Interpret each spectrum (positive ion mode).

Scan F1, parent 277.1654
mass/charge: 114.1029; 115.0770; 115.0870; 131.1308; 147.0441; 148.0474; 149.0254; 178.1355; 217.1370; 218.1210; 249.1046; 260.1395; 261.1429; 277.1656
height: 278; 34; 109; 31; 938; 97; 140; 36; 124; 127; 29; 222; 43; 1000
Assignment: Likely Coumaroyl agmatine, NC(N)=NCCCCNC(=O)C=Cc1ccc(O)cc1 (C14H20N4O2, [M+H]+). Class: Cinnamic acids and derivatives. Eluted at 1.9 min.
Possible structures for C14H20N4O2 [M+H]+ (probability): 0.81 Coumaroyl agmatine, NC(N)=NCCCCNC(=O)C=Cc1ccc(O)cc1 | 0.19 something else
Peak assignments: 114.1029 = C5H12N3+ from *CCCCN=C(N)N | 115.0870 = C5H11N2O+ | 147.0441 = C9H7O2+ coumaroyl acylium | 260.1395 = C14H18N3O2+ (loss of NH3) | 277.1656 = C14H21N4O2+ (precursor)

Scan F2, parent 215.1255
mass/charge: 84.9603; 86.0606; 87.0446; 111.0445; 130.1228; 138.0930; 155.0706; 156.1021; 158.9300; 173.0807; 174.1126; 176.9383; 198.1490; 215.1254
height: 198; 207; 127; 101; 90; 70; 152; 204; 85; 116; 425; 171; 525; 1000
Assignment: Best ion formula, uncertain: C9H20NaO4+. This spectrum alone may not be enough to confirm it. Much of the strong signal is not assigned to this ion. Eluted at 1.9 min.

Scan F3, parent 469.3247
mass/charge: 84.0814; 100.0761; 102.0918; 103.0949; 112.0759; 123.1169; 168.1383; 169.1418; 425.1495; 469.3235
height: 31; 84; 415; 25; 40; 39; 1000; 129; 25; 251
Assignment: Low-mass fragments fit 102.0918 C5H12NO+, 100.0761 C5H10NO+. Candidate ion formulas, none certain: C29H45N2OS+ (score 0.12, explains 78%). Eluted at 1.9 min.

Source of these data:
Listed for the study as a whole: Homo sapiens, environmental samples
Mass spectrometer: Orbitrap (Q-Exactive)
Study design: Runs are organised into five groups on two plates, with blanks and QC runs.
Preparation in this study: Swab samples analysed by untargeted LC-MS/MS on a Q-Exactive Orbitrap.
Run details: material: swab
Accession: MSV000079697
